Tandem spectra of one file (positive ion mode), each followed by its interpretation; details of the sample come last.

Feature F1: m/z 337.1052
strong (>30%): 337.105 [C18H18NaO5+ precursor]
medium (5-30%): 67.055 [C5H7+]
weak (<5%): 55.055 [C4H7+] 68.879 69.070 [C5H9+] 81.070 [C6H9+] 90.047 [C7H6+•] 95.086 [C7H11+] 133.894 292.843 319.730 332.227
Interpretation: Best ion formula, uncertain: C18H18NaO5+. (p = 0.50). Retention 8.1 min.

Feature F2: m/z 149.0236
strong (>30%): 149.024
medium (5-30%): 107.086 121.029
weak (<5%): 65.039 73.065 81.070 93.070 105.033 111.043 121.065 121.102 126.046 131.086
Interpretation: The ion is C8H5O3+. Retention 9.5 min.

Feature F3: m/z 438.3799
strong (>30%): 89.060 133.086 239.149 [C10H23O6+]
medium (5-30%): 57.070 [C4H9+] 71.086 [C5H11+] 85.102 [C6H13+] 177.113 374.192
weak (<5%): 151.097 [C6H15O4+] 356.185
Interpretation: C23H52NO6+; most likely C23H48O6 as [M+NH4]+. No structure assigned. (p = 0.89). Retention 9.7 min.
Structure candidates for C23H48O6 [M+NH4]+, most likely first: 2-[2-[2-[2-(2-tridecoxyethoxy)ethoxy]ethoxy]ethoxy]ethanol, CCCCCCCCCCCCCOCCOCCOCCOCCOCCO, p=0.13; CCCCCCCCCCCC(C)OCCOCCOCCOCCOCCO (in silico), p=0.08; CCCCCCCC(CCCCC)OCCOCCOCCOCCOCCO, p=0.03; not listed, p=0.76

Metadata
Organism: Mus musculus
Instrument: Q Exactive
Preparation in this study: Microflow LC on a Q Exactive.
Study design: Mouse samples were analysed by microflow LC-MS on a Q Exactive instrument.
Sample metadata: method: microflow LC, Q Exactive
Project: 07192021 samples QE data
